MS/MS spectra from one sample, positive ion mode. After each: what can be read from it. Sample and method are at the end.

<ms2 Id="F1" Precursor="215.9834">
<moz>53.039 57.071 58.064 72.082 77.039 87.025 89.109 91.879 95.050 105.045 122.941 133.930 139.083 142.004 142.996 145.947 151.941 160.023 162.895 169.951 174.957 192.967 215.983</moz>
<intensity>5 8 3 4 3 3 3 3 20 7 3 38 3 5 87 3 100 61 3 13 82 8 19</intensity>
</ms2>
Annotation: Likely inorganic or metal-containing ion. A better scan would help confirm this. Observed at 9.6 min.

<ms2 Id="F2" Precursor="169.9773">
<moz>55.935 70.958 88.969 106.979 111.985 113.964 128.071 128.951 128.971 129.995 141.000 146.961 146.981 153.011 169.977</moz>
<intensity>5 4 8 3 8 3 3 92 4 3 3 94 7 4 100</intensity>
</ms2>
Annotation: Likely inorganic or metal-containing ion. Observed at 9.6 min.

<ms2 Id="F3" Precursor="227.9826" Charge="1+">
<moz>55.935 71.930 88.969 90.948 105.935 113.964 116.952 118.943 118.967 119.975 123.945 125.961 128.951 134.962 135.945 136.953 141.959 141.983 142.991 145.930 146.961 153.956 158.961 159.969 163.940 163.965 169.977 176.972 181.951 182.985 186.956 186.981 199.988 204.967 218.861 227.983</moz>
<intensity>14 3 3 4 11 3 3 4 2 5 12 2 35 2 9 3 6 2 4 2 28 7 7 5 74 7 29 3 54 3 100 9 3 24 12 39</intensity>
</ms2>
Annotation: Likely inorganic or metal-containing ion. Observed at 9.5 min.

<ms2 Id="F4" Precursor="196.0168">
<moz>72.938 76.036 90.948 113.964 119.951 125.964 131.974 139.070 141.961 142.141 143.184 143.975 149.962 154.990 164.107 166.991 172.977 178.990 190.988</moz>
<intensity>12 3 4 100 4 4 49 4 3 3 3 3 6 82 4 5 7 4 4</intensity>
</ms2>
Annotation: Likely inorganic or metal-containing ion. Observed at 9.5 min.

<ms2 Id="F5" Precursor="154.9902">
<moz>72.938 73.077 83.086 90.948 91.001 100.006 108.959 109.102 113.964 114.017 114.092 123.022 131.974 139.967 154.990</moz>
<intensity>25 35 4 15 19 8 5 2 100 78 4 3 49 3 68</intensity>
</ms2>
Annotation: Likely iron adduct ion: FeC4H7N2O+. Observed at 9.6 min.

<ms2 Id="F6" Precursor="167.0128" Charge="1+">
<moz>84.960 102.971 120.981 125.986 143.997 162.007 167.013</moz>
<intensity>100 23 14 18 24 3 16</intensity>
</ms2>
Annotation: Likely inorganic or metal-containing ion. Observed at 9.5 min.

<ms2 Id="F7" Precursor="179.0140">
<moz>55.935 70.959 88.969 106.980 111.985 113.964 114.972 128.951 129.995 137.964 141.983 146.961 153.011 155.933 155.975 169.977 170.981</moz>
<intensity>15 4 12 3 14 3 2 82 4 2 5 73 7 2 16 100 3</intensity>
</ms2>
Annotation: Likely inorganic or metal-containing ion. Observed at 9.5 min.

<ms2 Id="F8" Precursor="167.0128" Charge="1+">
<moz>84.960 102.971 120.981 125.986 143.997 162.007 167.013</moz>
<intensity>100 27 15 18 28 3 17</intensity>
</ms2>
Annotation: Likely inorganic or metal-containing ion. Observed at 9.6 min.

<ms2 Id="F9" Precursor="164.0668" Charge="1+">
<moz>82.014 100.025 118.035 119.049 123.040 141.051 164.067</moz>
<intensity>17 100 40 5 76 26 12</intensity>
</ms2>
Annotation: Likely magnesium adduct ion: MgC6H10N3O+. Observed at 9.5 min.

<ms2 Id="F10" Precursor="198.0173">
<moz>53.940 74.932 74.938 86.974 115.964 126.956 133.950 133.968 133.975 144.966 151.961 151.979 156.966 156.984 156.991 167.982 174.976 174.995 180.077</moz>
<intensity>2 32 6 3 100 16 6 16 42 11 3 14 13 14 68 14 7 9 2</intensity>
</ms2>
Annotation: Likely inorganic or metal-containing ion. Observed at 9.6 min.

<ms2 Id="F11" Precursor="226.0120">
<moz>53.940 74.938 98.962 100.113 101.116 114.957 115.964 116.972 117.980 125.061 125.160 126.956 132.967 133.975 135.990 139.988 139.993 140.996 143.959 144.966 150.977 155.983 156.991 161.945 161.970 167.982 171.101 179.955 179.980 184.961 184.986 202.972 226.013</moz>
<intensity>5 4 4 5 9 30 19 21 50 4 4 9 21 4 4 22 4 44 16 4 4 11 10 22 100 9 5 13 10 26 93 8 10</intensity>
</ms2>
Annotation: Likely inorganic or metal-containing ion. Observed at 9.5 min.

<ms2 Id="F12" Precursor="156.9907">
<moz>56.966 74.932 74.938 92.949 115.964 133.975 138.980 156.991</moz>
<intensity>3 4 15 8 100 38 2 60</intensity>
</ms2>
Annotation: Likely inorganic or metal-containing ion. Observed at 9.5 min.

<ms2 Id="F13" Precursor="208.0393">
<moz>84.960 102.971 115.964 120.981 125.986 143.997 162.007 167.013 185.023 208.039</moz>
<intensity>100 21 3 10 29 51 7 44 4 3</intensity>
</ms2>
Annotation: Likely calcium adduct ion: CaC7H10N3O2+. Observed at 9.5 min.

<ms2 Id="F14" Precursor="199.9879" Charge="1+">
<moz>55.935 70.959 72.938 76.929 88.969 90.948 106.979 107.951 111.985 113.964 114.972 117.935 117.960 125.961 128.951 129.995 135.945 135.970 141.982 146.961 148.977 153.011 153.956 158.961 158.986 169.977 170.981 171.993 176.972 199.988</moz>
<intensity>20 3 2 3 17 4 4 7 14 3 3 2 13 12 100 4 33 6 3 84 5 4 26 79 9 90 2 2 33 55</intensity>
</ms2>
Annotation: Likely inorganic or metal-containing ion. Observed at 9.5 min.

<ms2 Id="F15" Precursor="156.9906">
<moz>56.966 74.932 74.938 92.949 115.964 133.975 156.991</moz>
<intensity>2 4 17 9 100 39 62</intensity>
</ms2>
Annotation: Likely inorganic or metal-containing ion. Observed at 9.6 min.

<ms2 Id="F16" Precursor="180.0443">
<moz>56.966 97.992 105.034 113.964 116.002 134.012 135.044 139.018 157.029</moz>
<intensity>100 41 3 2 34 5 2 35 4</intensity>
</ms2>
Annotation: Likely calcium adduct ion: CaC6H10N3O+. Observed at 9.6 min.

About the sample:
Run type: blank
Method: laboratory 8
Title: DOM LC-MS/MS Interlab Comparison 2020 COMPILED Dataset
